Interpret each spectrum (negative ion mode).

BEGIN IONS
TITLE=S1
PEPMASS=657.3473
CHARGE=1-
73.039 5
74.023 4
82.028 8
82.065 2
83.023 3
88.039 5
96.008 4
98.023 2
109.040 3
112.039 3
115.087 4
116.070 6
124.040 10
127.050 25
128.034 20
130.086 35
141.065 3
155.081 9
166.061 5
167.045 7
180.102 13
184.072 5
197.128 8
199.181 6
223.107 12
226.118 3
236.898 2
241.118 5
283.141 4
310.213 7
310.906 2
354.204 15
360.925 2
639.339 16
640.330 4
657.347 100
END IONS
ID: Formula: undetermined. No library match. It comes off at 5.6 min. Energy setting: 40.

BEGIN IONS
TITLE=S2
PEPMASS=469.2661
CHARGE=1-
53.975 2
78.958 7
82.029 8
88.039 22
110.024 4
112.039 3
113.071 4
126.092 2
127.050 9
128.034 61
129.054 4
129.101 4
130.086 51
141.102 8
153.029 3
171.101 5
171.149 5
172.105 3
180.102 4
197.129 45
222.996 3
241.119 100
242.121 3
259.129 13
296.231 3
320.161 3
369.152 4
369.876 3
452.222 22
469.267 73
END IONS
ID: Likely formula C22H38N4O7 ([M-H]-, ion C22H37N4O7-). (p = 0.86). It comes off at 5.6 min. Energy setting: 40.
Peak assignments: m/z 82.029 C4H4NO- | m/z 88.039 C3H6NO2- | m/z 127.050 C5H7N2O2- | m/z 128.034 C5H6NO3- | m/z 129.054 C6H9O3- | m/z 130.086 C6H12NO2- | m/z 141.102 C7H13N2O- | m/z 171.101 C9H15O3- | m/z 171.149 C9H19N2O- | m/z 180.102 C10H14NO2- | m/z 197.129 C10H17N2O2- | m/z 241.119 C11H17N2O4- | m/z 259.129 C11H19N2O5- | m/z 469.267 C22H37N4O7- (precursor)

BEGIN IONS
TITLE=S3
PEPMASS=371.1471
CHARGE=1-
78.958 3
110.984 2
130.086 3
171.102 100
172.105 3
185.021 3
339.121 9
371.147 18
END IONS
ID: Best ion formula, uncertain: C14H28O9P-. (p = 0.62). It comes off at 5.6 min. Energy setting: 40.
Peak assignments: m/z 171.102 C9H15O3- | m/z 339.121 C13H24O8P- (CH4O lost) | m/z 371.147 C14H28O9P- (precursor)

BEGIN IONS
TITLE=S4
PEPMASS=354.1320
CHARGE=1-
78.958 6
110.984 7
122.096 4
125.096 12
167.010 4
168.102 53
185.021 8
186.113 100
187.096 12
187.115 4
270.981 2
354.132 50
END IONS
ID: Likely formula C13H26NO8P ([M-H]-, ion C13H25NO8P-). Class: Glycerophospholipids. (p = 0.77). It comes off at 5.6 min. Energy setting: 40.
Peak assignments: m/z 78.958 O3P- | m/z 110.984 CH4O4P- | m/z 125.096 C8H13O- | m/z 167.010 C4H8O5P- | m/z 168.102 C9H14NO2- | m/z 185.021 C4H10O6P- | m/z 186.113 C9H16NO3- | m/z 187.096 C9H15O4- | m/z 354.132 C13H25NO8P- (precursor)

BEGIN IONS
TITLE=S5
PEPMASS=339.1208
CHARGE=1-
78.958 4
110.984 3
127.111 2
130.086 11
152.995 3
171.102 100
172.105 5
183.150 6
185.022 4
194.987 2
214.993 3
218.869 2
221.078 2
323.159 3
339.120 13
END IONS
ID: Best ion formula, uncertain: C13H24O8P-. (p = 0.71). It comes off at 5.6 min. Energy setting: 40.
Peak assignments: m/z 78.958 O3P- | m/z 171.102 C9H15O3- | m/z 339.120 C13H24O8P- (precursor)

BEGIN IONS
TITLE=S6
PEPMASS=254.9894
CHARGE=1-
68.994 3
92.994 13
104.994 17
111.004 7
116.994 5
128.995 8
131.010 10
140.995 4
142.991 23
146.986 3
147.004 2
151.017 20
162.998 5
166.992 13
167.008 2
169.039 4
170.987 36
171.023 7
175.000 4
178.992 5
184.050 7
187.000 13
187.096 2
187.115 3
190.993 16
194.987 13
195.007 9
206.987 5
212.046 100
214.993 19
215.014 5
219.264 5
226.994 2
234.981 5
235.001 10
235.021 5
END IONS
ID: Best ion formula, uncertain: C6H2F7O3-. A better scan would help confirm this. (p = 0.74) The spectrum may be mixed. It comes off at 5.6 min. Energy setting: 40.
Peak assignments: m/z 92.994 C3F3- | m/z 104.994 C4F3- | m/z 116.994 C5F3- | m/z 131.010 C6H2F3- | m/z 142.991 C4F5- | m/z 162.998 C4HF6- (C2HFO3 lost) | m/z 178.992 C4HF6O- (C2HFO2 lost) | m/z 190.993 C5HF6O- (CHFO2 lost) | m/z 194.987 C4HF6O2- (C2HFO lost) | m/z 206.987 C5HF6O2- (CHFO lost)

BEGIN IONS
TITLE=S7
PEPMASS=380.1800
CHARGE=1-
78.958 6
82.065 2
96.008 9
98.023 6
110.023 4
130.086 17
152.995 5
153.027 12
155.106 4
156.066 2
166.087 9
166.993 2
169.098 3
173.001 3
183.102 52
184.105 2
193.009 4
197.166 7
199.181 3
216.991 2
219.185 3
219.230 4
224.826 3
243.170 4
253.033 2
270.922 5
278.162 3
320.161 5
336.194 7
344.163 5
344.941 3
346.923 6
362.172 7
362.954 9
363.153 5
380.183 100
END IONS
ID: Mass differences fit NH3 to 363.153. Formula candidates: C18H26N3O6- (62% of fragment height). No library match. It comes off at 5.6 min. Energy setting: 40.

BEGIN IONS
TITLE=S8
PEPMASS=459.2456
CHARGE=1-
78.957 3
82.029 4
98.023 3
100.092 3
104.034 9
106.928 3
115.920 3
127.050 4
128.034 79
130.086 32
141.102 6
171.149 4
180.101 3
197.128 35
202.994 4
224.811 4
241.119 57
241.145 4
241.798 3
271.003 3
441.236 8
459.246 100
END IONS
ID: Likely formula C20H36N4O8 ([M-H]-, ion C20H35N4O8-). (p = 0.86). It comes off at 5.7 min. Energy setting: 40.
Peak assignments: m/z 82.029 C4H4NO- | m/z 104.034 C3H6NO3- | m/z 127.050 C5H7N2O2- | m/z 128.034 C5H6NO3- | m/z 130.086 C6H12NO2- | m/z 141.102 C7H13N2O- | m/z 171.149 C9H19N2O- | m/z 197.128 C10H17N2O2- | m/z 202.994 C5H3N2O7- | m/z 241.119 C11H17N2O4- | m/z 441.236 C20H33N4O7- (H2O lost) | m/z 459.246 C20H35N4O8- (precursor)

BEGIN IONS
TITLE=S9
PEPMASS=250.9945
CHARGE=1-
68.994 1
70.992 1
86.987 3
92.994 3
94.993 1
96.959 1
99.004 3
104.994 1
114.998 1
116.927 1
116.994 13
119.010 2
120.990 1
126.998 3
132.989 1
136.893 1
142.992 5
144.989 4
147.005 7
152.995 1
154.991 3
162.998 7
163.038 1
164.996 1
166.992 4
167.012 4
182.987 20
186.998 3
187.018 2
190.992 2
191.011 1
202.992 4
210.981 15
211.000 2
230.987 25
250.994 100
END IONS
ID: Best ion formula, uncertain: C7H2F7O2-. (p = 0.70). It comes off at 5.7 min. Energy setting: 40.
Peak assignments: m/z 70.992 C3FO- | m/z 92.994 C3F3- | m/z 116.994 C5F3- | m/z 120.990 C4F3O- | m/z 132.989 C5F3O- | m/z 142.992 C4F5- | m/z 152.995 C5HF4O- (C2HF3O lost) | m/z 154.991 C5F5- (C2H2F2O2 lost) | m/z 162.998 C4HF6- (C3HFO2 lost) | m/z 164.996 C6HF4O- (CHF3O lost) | m/z 190.992 C5HF6O- (C2HFO lost) | m/z 202.992 C6HF6O- (CHFO lost) | m/z 230.987 C7HF6O2- (HF lost) | m/z 250.994 C7H2F7O2- (precursor)

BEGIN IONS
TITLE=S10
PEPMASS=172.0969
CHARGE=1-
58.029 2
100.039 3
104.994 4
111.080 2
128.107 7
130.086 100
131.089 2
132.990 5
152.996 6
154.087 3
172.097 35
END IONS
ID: Tentatively N-acetyl-l-leucine, CC(=O)NC(CC(C)C)C(=O)O or a related isomer (C8H15NO3, [M-H]-). Class: Carboxylic acids and derivatives. (p = 0.51). It comes off at 5.7 min. Energy setting: 40.
Possible structures for C8H15NO3 [M-H]- (probability): 51% N-acetyl-l-leucine, CC(=O)NC(CC(C)C)C(=O)O | 19% N-Acetyl-allo-isoleucine, CCC(C)C(NC(C)=O)C(=O)O | 30% not listed
Peak assignments: m/z 128.107 C7H14NO- (CO2 lost) | m/z 130.086 C6H12NO2- (C2H2O lost) | m/z 172.097 C8H14NO3- (precursor)

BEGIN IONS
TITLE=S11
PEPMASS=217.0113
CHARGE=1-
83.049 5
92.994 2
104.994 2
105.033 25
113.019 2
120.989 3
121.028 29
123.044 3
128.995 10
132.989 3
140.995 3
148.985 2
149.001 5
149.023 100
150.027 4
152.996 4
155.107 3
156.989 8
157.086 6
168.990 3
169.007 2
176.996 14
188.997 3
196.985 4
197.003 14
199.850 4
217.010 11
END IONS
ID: Best ion formula, uncertain: C9H6NaO5-. Another ion of the same compound would help confirm this. (p = 0.87). It comes off at 5.7 min. Energy setting: 40.
Peak assignments: m/z 105.033 C7H5O- | m/z 121.028 C7H5O2- (C2HNaO3 lost) | m/z 149.023 C8H5O3- (CHNaO2 lost) | m/z 217.010 C9H6NaO5- (precursor)

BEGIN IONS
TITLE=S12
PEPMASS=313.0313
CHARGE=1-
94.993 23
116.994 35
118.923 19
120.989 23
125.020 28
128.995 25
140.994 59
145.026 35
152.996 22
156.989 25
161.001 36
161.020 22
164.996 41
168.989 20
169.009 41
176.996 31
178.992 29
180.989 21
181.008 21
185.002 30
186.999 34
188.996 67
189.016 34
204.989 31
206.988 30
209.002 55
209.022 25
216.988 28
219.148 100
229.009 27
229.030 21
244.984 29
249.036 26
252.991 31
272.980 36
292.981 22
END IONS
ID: Best ion formula, uncertain: C9H8F7O4-. Another ion of the same compound would help confirm this. (p = 0.84) The spectrum may be mixed. It comes off at 5.7 min. Energy setting: 40.
Peak assignments: m/z 116.994 C5F3- | m/z 120.989 C4F3O- | m/z 125.020 C7H3F2- | m/z 145.026 C7H4F3- | m/z 176.996 C7HF4O- | m/z 180.989 C4F7- | m/z 185.002 C6H2F5O- | m/z 186.999 C3H2F7O- | m/z 189.016 C5H5F4O3- | m/z 204.989 C6F7- | m/z 216.988 C7F7- (C2H8O4 lost) | m/z 229.030 C5H7F6O3- (C4HFO lost) | m/z 244.984 C8F7O- (CH8O3 lost) | m/z 252.991 C6H3F6O4- (C3H5F lost)

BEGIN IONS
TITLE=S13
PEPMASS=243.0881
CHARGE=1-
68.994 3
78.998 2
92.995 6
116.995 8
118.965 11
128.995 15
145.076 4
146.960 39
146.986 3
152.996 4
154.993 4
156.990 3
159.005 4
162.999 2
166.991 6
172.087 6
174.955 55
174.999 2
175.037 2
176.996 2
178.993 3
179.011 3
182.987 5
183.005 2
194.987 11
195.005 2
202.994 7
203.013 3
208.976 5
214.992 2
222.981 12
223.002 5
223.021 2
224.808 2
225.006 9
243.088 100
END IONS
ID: Best ion formula, uncertain: C12H11N4O2-. Some main peaks are unassigned, so the spectrum may be mixed. The spectrum may be mixed. It comes off at 5.7 min. Energy setting: 40.

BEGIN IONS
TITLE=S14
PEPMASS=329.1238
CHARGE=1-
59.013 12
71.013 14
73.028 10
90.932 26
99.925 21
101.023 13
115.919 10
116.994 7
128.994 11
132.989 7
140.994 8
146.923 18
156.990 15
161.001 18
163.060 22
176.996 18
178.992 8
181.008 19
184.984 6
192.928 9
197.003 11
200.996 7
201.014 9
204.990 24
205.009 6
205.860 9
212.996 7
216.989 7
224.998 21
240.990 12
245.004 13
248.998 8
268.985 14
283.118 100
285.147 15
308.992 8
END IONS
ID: Composition C15H21O8-; not identified further. Some main peaks are unassigned, so the spectrum may be mixed. It comes off at 5.7 min. Energy setting: 40.

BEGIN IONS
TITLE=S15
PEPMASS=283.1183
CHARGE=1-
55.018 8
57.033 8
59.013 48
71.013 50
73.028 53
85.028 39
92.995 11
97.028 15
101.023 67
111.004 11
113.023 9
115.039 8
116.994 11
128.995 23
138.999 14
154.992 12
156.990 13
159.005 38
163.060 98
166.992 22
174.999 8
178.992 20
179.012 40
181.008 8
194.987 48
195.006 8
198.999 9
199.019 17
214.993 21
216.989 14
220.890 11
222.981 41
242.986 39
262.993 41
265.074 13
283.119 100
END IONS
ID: Best ion formula, uncertain: C14H19O6-. The spectrum may be mixed. It comes off at 5.7 min. Energy setting: 40.

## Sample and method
Species: Edwardsiella tarda
MS platform: Agilent 6470A
Material: Bacterial cells
Treatment: control (no arginine)
Medium: M9 minimal medium
Strain: ATCC 15947
Time: 5 h
This injection: sample source: Wild-type
Data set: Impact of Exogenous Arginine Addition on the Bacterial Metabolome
